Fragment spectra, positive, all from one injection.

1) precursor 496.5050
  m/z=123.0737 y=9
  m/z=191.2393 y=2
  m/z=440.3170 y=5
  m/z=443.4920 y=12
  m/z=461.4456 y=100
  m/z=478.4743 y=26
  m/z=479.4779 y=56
Mass differences fit NH3 to 479.4779. Tentative composition C32H66NO2+. A better scan would help confirm this. RT = 58.8 min

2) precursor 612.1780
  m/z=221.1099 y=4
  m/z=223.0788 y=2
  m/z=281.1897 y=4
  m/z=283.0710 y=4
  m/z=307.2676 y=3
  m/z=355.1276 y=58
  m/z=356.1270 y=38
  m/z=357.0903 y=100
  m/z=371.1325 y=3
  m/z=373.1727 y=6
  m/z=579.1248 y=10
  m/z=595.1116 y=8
Likely siloxane background ion. A better scan would help confirm this. RT = 59.0 min

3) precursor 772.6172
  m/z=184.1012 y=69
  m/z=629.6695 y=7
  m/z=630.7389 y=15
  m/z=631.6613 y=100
Likely the lipid PC O-36:2 (C44H86NO7P, [M+H]+). A better scan would help confirm this. RT = 59.1 min

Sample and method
Sample origin: Homo sapiens
Instrument: LTQ Orbitrap Velos
Run details: extract: MPLEx chloroform phase (lipids); method: lipidomics, positive mode, HSS T3 column, LTQ Orbitrap Velos; material: primary human microvascular endothelial cells; time: 12 h; treatment: icMERS-CoV infection
Study: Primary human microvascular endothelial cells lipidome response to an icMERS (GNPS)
